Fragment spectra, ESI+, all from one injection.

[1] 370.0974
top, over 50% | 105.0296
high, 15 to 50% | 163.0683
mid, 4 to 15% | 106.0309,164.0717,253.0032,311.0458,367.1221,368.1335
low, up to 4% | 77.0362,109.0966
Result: Unassigned. Elutes at 412 s.

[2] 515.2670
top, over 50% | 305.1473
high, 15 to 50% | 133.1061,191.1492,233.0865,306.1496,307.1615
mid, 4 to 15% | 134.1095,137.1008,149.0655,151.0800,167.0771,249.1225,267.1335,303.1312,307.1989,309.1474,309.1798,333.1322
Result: Best ion formula, uncertain: C26H43O8S+. This ion alone may not settle the call. Much of the strong signal is not assigned to this ion. Elutes at 230 s.

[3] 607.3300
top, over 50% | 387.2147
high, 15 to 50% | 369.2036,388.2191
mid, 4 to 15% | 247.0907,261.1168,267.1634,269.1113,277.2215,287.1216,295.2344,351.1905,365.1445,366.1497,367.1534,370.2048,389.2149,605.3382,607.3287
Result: Candidate ion formulas, none certain: C33H53O6P2+ (score 0.19, explains 96%). Elutes at 282 s.

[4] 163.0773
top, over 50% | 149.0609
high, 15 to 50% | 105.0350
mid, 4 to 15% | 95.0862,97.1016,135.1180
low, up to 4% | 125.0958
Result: Candidate ion formulas, none certain: C10H11O2+ (score 0.41, explains 75%). Elutes at 467 s.

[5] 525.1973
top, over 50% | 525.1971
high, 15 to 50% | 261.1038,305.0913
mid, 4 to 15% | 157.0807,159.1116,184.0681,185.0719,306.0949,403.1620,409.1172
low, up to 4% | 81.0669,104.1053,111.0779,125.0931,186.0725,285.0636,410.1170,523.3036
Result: Small ions: 104.1053 C5H14NO+. Often a marker: 104.1053 (choline); isomers are possible. Elutes at 379 s.

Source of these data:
Organism or sample type: Homo sapiens
Instrument: maXis
Preparation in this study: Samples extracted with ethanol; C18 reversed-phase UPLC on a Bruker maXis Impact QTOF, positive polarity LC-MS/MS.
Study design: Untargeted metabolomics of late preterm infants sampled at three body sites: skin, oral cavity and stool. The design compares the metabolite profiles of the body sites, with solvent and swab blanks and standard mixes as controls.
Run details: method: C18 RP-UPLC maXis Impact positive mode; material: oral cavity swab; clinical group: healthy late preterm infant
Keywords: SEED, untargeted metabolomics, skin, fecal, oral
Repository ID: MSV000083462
